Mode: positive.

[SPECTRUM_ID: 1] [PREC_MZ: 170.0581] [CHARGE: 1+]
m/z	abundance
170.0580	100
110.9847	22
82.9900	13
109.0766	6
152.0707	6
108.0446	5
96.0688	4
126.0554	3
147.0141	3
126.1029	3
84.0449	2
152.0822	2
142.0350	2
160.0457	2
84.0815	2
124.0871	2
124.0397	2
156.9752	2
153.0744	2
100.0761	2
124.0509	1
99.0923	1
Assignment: Mass differences fit C3H9N to 110.9847. Small ions: 126.0554 C6H8NO2+, 124.0509 C5H6N3O+, 124.0397 C6H6NO2+, 108.0446 C6H6NO+, 84.0449 C4H6NO+. Retention time: 20 s.

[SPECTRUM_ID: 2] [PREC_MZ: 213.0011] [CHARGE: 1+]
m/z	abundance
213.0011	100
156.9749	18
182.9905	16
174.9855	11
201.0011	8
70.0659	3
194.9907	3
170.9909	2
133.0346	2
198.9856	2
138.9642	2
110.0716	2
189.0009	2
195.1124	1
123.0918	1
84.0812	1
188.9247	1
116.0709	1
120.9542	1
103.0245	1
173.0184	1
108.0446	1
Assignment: Mass differences fit H2O to 194.9907, CH2O to 182.9905, C2H2O to 170.9909, HPO3 to 133.0346. Retention time: 21 s.

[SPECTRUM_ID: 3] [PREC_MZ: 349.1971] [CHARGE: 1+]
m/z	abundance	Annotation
174.1127	100	C8H16NO3+
349.1975	52	precursor
128.1073	15	C7H14NO+
85.0654	7	C5H9O+
84.0816	5	C5H10N+
129.1019	5	C6H13N2O+
268.8917	5
Assignment: C15H29N2O7+; most likely C15H28N2O7 as [M+H]+. No structure assigned. Confidence 0.89. Retention time: 25 s.

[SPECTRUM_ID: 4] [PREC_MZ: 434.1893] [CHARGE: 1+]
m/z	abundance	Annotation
434.1893	100	precursor
169.0973	36	C8H13N2O2+
201.0694	21
72.0815	16	C4H10N+
127.0868	13	C6H11N2O+
323.1570	11	C12H27N4O2S2+
416.1784	6	C17H30N5O3S2+
70.0659	6	C4H8N+
306.1305	6	C12H24N3O2S2+
392.1780	4
257.1970	4	C12H25N4O2+
235.0572	4	C8H15N2O2S2+
272.1430	4	C12H22N3O2S+
183.1128	4	C9H15N2O2+
240.1708	4	C12H22N3O2+
374.1687	3	C15H28N5O2S2+
112.0396	3	C5H6NO2+
112.1124	3	C7H14N+
151.0866	3	C8H11N2O+
159.0588	3	C6H11N2OS+
84.0814	3	C5H10N+
266.0990	3	C9H20N3O2S2+
Assignment: C17H32N5O4S2+; most likely C17H31N5O4S2 as [M+H]+. No structure assigned. Likely class: Carboxylic acids and derivatives. Confidence 0.87. Retention time: 25 s.

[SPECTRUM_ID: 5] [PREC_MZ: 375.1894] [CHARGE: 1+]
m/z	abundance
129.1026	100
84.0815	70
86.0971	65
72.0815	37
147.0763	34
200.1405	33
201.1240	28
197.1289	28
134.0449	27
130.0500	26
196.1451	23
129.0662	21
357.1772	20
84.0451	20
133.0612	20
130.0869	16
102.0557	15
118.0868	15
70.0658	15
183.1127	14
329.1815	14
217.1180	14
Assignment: Small ions: 147.0763 C5H11N2O3+, 130.0869 C6H12NO2+, 130.0500 C5H8NO3+, 129.1026 C6H13N2O+, 129.0662 C5H9N2O2+, 118.0868 C5H12NO2+, 102.0557 C4H8NO2+, 86.0971 C5H12N+, 84.0815 C5H10N+, 84.0451 C4H6NO+, 72.0815 C4H10N+, 70.0658 C4H8N+. Possible markers: 86.0971 (leucine or isoleucine immonium), 84.0815 (lysine or pipecolate immonium), 84.0451 (glutamate or glutamine fragment). Tentative formulas, best first: C18H28N2NaO5+ (82% of fragment height). Retention time: 27 s.

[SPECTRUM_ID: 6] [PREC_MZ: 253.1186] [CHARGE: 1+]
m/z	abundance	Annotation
253.1193	100	precursor
120.0811	87	C8H10N+
136.0760	74	C8H10NO+
225.0012	68
137.0460	57
84.0815	42	C5H10N+
110.0717	39
182.0814	35	C9H12NO3+
165.0547	30	C9H9O3+
156.9751	22
72.0815	22	C4H10N+
70.0658	19	C4H8N+
153.1025	16	C8H13N2O+
172.9524	16
136.0621	16
243.0116	16
189.0552	12	C11H9O3+
86.0971	12	C5H12N+
147.0438	12	C9H7O2+
217.0504	12
207.1136	11	C11H15N2O2+
129.1027	11	C6H13N2O+
Assignment: C12H17N2O4+; most likely C12H16N2O4 as [M+H]+. No structure assigned. Likely class: Carboxylic acids and derivatives. Confidence 0.80. Retention time: 28 s.
Possible structures for C12H16N2O4 [M+H]+ (probability): CC(N)C(=O)NC(Cc1ccc(O)cc1)C(=O)O (0.39); CNCC(=O)NC(Cc1ccc(O)cc1)C(=O)O (0.05); H-Beta-Ala-Tyr-OH, NCCC(=O)NC(Cc1ccc(O)cc1)C(=O)O (0.04); other (0.52)

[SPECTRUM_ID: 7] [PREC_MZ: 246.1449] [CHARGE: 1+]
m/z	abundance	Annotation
246.1448	100	precursor
212.0919	75
166.0863	69	C9H12NO2+
141.1024	48	C7H13N2O+
229.1549	46
86.0971	41	C5H12N+
187.1072	37
72.0816	35	C4H10N+
87.0558	33	C3H7N2O+
84.0815	29	C5H10N+
229.1186	29	C10H17N2O4+
112.1124	24	C7H14N+
200.1283	22
129.1027	21	C6H13N2O+
172.0969	20	C8H14NO3+
101.0602	19	C5H9O2+
147.1128	19	C6H15N2O2+
132.1021	17	C6H14NO2+
110.0238	15	C5H4NO2+
129.1393	14	C7H17N2+
154.0865	14	C8H12NO2+
130.0865	14	C6H12NO2+
Assignment: C10H20N3O4+; most likely C10H19N3O4 as [M+H]+. No structure assigned. Confidence 0.99. Retention time: 30 s.

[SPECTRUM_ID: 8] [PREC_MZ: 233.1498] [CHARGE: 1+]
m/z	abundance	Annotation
74.0608	100	C3H8NO+
132.1021	34	C6H14NO2+
86.0971	32	C5H12N+
187.1447	26	C9H19N2O2+
233.1499	16	precursor
56.0503	8	C3H6N+
101.0714	6	C4H9N2O+
215.1391	6	C10H19N2O3+
169.1335	4
84.0450	4
58.0660	4
142.1226	3
Assignment: C10H21N2O4+; most likely C10H20N2O4 as [M+H]+. No structure assigned. Likely class: Carboxylic acids and derivatives. Confidence 0.99. Retention time: 31 s.
Possible structures for C10H20N2O4 [M+H]+ (probability): Threonylleucine, CC(C)CC(NC(=O)C(N)C(C)O)C(=O)O (0.30); Thr-Ile, CCC(C)C(NC(=O)C(N)C(C)O)C(=O)O (0.10); other (0.60)

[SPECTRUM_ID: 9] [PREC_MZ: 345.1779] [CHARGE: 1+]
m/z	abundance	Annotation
345.1772	100	precursor
299.1717	36	C13H23N4O4+
86.0970	31	C5H12N+
84.0815	16	C5H10N+
72.0815	15	C4H10N+
129.1024	15	C6H13N2O+
185.1284	14	C9H17N2O2+
281.1608	10	C13H21N4O3+
157.1337	10	C8H17N2O+
70.0658	10	C4H8N+
253.1664	9	C12H21N4O2+
84.0450	7	C4H6NO+
185.1653	6	C10H21N2O+
161.0926	6	C6H13N2O3+
232.1408	5
171.1512	4
130.0869	4	C6H12NO2+
60.0453	4	C2H6NO+
127.0389	3	C6H7O3+
147.1127	3	C6H15N2O2+
133.0610	3	C4H9N2O3+
100.0765	3	C5H10NO+
Assignment: Ion formula probably C14H25N4O6+. Confidence 0.72. Retention time: 31 s.

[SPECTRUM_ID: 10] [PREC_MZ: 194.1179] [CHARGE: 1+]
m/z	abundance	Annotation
194.1178	100	precursor
135.0442	52	C8H7O2+
188.9246	29
58.0660	14	C3H8N+
148.0759	14	C9H10NO+
170.9141	13
165.0645	10
94.0656	7	C6H8N+
107.0495	4	C7H7O+
84.0812	3	C5H10N+
176.0709	3
101.0602	2	C5H9O2+
152.0705	2	C8H10NO2+
176.1074	2	C11H14NO+
135.0918	2
Assignment: Tentatively (4-carboxyphenyl)methyl-trimethylazanium, C[N+](C)(C)Cc1ccc(C(=O)O)cc1 (C11H16NO2, [M]+). Confidence 0.64. Retention time: 31 s.
Possible structures for C11H16NO2 [M]+ (probability): (4-carboxyphenyl)methyl-trimethylazanium, C[N+](C)(C)Cc1ccc(C(=O)O)cc1 (0.64); (3-carboxyphenyl)methyl-trimethylazanium, C[N+](C)(C)Cc1cccc(C(=O)O)c1 (0.03); other (0.33)

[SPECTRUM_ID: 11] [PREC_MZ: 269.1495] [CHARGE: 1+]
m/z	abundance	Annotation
269.1510	100	precursor
156.0771	20
169.0970	20	C8H13N2O2+
110.0719	19
84.0814	17	C5H10N+
189.0081	15
69.0456	13	C3H5N2+
86.0974	11	C5H12N+
129.1026	8	C6H13N2O+
101.0608	7	C5H9O2+
170.9968	7
211.1084	7	C10H15N2O3+
120.0808	7	C8H10N+
136.0764	7	C8H10NO+
251.1036	5
207.1145	5
205.0957	5
70.0659	4	C4H8N+
152.0719	4	C8H10NO2+
72.0815	4	C4H10N+
224.0919	4	C11H14NO4+
55.0552	4	C4H7+
Assignment: Ion formula probably C13H21N2O4+. This scan alone may not settle the call. Confidence 0.79. Retention time: 32 s.

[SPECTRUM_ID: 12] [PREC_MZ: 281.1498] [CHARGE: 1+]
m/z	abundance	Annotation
136.0759	100	C8H10NO+
72.0816	49	C4H10N+
281.1503	17	precursor
120.0810	11	C8H10N+
182.0815	6	C9H12NO3+
193.0495	6	C10H9O4+
235.1445	5	C13H19N2O2+
119.0495	4	C8H7O+
84.0815	4	C5H10N+
55.0551	4
165.0546	3
Assignment: Tentatively Val-Tyr, CC(C)C(N)C(=O)NC(Cc1ccc(O)cc1)C(=O)O or a related isomer (C14H20N2O4, [M+H]+). Likely class: Carboxylic acids and derivatives. Confidence 0.68. Retention time: 33 s.
Possible structures for C14H20N2O4 [M+H]+ (probability): Val-Tyr, CC(C)C(N)C(=O)NC(Cc1ccc(O)cc1)C(=O)O (0.22); Tyrosyl-Valine, CC(C)C(NC(=O)C(N)Cc1ccc(O)cc1)C(=O)O (0.05); other (0.73)

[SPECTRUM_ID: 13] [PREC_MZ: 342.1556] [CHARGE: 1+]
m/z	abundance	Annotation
148.0971	100	C6H14NO3+
195.0654	42
342.1556	31	precursor
85.0654	18	C5H9O+
70.0658	13	C4H8N+
84.0814	12	C5H10N+
110.0721	9	C5H8N3+
86.0973	9	C5H12N+
298.2129	8
72.0816	8	C4H10N+
211.1432	5
81.0346	5	C5H5O+
136.0762	5	C8H10NO+
162.9770	5
102.0918	4	C5H12NO+
117.1136	4	C4H13N4+
Assignment: Ion formula probably C17H20N5O3+. The call may need more than this one scan. Confidence 0.53. Retention time: 34 s.

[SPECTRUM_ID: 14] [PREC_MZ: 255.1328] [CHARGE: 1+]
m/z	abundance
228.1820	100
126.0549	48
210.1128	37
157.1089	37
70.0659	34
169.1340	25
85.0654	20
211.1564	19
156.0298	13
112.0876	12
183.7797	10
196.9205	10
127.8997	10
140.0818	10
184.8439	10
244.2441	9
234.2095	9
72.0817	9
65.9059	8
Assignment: Mass differences fit CH3NO to 210.1128, C3H2O3 to 169.1340. Small ions: 169.1340 C9H17N2O+, 156.0298 C6H6NO4+, 126.0549 C6H8NO2+, 112.0876 C5H10N3+, 85.0654 C5H9O+. Retention time: 39 s.

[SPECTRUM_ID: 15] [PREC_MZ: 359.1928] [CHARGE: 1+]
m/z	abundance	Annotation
359.1928	100	precursor
86.0971	33	C5H12N+
313.1860	28
84.0815	25	C5H10N+
129.1025	23	C6H13N2O+
199.1806	12	C11H23N2O+
309.2730	11
72.0816	11	C4H10N+
295.1766	11	C14H23N4O3+
142.1800	7
353.0937	7
296.1214	6
70.0658	6	C4H8N+
84.0861	6
93.0078	6	C4HN2O+
331.1129	6
268.0743	6
311.7100	5
Assignment: Ion formula probably C15H27N4O6+. This scan alone may not settle the call. Confidence 0.70. Retention time: 44 s.

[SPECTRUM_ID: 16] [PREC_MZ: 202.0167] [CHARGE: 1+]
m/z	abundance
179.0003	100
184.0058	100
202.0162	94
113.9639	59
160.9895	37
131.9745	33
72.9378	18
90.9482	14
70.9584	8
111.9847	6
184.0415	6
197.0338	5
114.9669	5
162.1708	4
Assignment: Likely iron adduct ion: FeC6H12NO3+. Confidence 0.88. Retention time: 60 s.

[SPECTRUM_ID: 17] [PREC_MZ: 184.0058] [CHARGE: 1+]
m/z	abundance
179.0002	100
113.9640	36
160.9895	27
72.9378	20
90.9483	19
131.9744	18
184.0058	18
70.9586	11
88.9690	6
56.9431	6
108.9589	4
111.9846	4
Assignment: Reads as inorganic or metal-containing ion. Confidence 0.80. Retention time: 61 s.

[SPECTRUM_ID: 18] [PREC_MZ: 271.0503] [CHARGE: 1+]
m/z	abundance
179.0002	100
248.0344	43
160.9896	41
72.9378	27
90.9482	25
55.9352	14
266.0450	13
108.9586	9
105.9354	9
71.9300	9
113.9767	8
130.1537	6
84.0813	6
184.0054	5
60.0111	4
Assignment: Likely iron adduct ion: FeC10H17NO4+. Confidence 0.86. Retention time: 61 s.

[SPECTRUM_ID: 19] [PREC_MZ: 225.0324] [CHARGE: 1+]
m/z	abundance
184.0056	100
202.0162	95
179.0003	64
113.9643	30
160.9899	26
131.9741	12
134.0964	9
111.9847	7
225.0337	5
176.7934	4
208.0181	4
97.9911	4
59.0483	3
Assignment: Likely iron adduct ion: FeC8H13N2O2+. Confidence 0.86. Retention time: 63 s.

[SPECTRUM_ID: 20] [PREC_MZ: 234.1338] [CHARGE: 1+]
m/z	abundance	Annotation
104.0711	100	C4H10NO2+
216.1226	14
234.1336	13	precursor
130.0504	9	C5H8NO3+
202.1070	8	C9H16NO4+
184.0976	7	C9H14NO3+
72.0451	7	C3H6NO+
85.0654	6	C5H9O+
88.0400	5	C3H6NO2+
90.0551	4
70.0657	3
98.0247	3
124.0757	3
Assignment: Tentatively Methyl pantothenate, COC(=O)CCNC(=O)C(O)C(C)(C)CO (C10H19NO5, [M+H]+). Likely class: Carboxylic acids and derivatives. Confidence 0.63. Retention time: 88 s.
Possible structures for C10H19NO5 [M+H]+ (probability): Methyl pantothenate, COC(=O)CCNC(=O)C(O)C(C)(C)CO (0.63); other (0.37)

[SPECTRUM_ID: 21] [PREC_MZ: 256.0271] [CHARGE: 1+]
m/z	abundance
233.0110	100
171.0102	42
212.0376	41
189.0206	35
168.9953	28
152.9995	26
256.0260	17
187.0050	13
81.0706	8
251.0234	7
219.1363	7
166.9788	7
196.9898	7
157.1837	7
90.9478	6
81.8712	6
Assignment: Likely iron adduct ion: FeC9H14NO4+. Confidence 0.75. Retention time: 98 s.

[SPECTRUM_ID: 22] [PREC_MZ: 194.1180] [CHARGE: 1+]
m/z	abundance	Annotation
194.1178	100	precursor
135.0442	52	C8H7O2+
58.0660	13	C3H8N+
188.9250	9
170.9141	3
107.0498	2	C7H7O+
170.9739	2
150.0078	2
Assignment: Tentatively (4-carboxyphenyl)methyl-trimethylazanium, C[N+](C)(C)Cc1ccc(C(=O)O)cc1 (C11H16NO2, [M]+). Confidence 0.56. Retention time: 105 s.
Possible structures for C11H16NO2 [M]+ (probability): (4-carboxyphenyl)methyl-trimethylazanium, C[N+](C)(C)Cc1ccc(C(=O)O)cc1 (0.56); (3-carboxyphenyl)methyl-trimethylazanium, C[N+](C)(C)Cc1cccc(C(=O)O)c1 (0.06); other (0.38)

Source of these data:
Organism: Homo sapiens
Acquired on: Q Exactive
Study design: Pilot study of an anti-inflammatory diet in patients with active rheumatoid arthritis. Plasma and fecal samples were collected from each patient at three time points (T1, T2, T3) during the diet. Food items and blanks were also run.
Sample: material: feces; clinical group: rheumatoid arthritis; treatment: anti-inflammatory diet; extract: methanol-water (1:1); time: visit T3; method: C18 reverse phase, ESI positive, Q Exactive
Project: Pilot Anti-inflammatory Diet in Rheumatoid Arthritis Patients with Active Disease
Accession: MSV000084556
